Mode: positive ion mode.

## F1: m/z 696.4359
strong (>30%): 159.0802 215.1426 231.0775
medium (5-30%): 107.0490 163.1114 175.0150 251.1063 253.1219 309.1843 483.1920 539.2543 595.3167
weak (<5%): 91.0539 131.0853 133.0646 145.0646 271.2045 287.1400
Tentative formulas, best first: C41H63NO6P+ 0.15. Small ions: 163.1114 C11H15O+, 107.0490 C7H7O+. tR 2495 s.

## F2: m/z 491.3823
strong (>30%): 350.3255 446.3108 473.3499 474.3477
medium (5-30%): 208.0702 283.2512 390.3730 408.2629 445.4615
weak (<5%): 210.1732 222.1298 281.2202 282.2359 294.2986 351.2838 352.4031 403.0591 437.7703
Ion formula probably C29H51N2O4+. A better scan would help confirm this. tR 2506 s.

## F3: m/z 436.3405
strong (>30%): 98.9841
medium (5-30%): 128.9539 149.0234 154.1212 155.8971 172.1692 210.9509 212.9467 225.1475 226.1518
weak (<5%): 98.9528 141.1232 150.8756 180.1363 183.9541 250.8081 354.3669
Ion formula probably C26H46NO4+. A better scan would help confirm this. Much of the strong signal is not assigned to this ion. tR 2506 s.

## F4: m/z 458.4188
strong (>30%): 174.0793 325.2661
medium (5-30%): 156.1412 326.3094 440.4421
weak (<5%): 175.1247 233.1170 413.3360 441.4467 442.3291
Composition C27H56NO4+; not identified further. A better scan would help confirm this. Much of the strong signal is not assigned to this ion. tR 2508 s.

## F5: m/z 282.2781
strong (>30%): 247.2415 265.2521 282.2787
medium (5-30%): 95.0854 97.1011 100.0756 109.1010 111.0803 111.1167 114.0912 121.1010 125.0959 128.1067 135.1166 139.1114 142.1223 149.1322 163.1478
A weak lead: FA 18:1 amide, C18H35NO, [M+H]+. tR 2511 s.
Peaks:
m/z 95.0854 C7H11+
m/z 97.1011 C7H13+
m/z 100.0756 C5H10NO+
m/z 109.1010 C8H13+
m/z 111.0803 C7H11O+
m/z 111.1167 C8H15+
m/z 114.0912 C6H12NO+
m/z 121.1010 C9H13+
m/z 125.0959 C8H13O+
m/z 128.1067 C7H14NO+
m/z 135.1166 C10H15+
m/z 139.1114 C9H15O+
m/z 142.1223 C8H16NO+
m/z 149.1322 C11H17+
m/z 247.2415 C18H31+ (H2O + NH3 lost)
m/z 265.2521 C18H33O+ (NH3 lost)
m/z 282.2787 precursor

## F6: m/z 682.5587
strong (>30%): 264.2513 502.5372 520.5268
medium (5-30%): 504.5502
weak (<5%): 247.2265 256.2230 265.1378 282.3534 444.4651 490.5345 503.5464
Likely inorganic or metal-containing ion. tR 2516 s.

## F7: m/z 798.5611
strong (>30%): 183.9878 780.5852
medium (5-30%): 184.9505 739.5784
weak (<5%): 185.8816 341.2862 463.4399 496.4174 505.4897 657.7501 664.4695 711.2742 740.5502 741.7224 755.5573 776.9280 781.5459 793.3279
Ion formula probably C44H81NO9P+. A better scan would help confirm this. Much of the strong signal is not assigned to this ion. tR 2520 s.

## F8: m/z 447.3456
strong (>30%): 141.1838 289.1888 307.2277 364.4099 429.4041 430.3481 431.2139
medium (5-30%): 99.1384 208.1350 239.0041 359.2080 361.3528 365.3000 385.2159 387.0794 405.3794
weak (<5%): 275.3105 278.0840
Ion formula probably C28H47O4+. A better scan would help confirm this. tR 2525 s.

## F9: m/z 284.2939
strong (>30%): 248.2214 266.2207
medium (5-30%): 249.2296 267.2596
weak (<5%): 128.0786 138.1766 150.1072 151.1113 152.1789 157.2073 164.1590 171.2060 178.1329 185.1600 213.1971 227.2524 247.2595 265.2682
Ion formula probably C18H38NO+. Much of the strong signal is not assigned to this ion. tR 2528 s.

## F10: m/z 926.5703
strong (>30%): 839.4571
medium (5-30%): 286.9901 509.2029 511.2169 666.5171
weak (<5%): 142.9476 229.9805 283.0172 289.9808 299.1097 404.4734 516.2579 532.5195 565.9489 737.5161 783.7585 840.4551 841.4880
Ion formula probably C49H85NO13P+. Another ion of the same compound would help confirm this. tR 2535 s.

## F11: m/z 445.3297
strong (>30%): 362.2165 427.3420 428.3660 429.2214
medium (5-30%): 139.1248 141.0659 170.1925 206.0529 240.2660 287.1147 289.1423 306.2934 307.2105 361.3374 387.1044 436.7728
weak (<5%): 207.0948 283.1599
Likely siloxane background ion. A better scan would help confirm this. tR 2540 s.

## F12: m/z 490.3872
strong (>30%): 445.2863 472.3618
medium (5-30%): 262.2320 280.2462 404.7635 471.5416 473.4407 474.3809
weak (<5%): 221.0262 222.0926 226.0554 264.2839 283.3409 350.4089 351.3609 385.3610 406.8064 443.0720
Ion formula probably C30H52NO4+. Much of the strong signal is not assigned to this ion. tR 2541 s.

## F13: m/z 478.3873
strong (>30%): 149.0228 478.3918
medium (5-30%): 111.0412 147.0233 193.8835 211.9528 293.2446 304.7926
Ion formula probably C29H52NO4+. tR 2544 s.
Peaks:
m/z 149.0228 C8H5O3+
m/z 478.3918 precursor

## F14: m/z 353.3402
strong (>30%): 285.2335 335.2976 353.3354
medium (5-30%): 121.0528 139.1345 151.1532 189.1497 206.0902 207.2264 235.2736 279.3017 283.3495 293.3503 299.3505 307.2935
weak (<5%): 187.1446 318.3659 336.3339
Composition C23H45O2+; not identified further. A better scan would help confirm this. Much of the strong signal is not assigned to this ion. tR 2552 s.

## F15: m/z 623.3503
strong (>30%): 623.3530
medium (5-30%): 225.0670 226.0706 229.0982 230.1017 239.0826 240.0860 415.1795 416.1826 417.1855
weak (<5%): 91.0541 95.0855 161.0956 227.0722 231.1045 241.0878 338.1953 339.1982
Small ions: 95.0855 C7H11+, 91.0541 C7H7+. tR 2554 s.

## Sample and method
Species: Mus musculus
MS platform: LTQ Orbitrap Velos
This injection: method: LC-MS/MS lipidomics, positive mode, C18 150 mm; material: brain cortex; time: 1 days; extract: MPLEx chloroform/methanol, lipid phase; strain: C57BL/6J; treatment: mock (PBS)
Project: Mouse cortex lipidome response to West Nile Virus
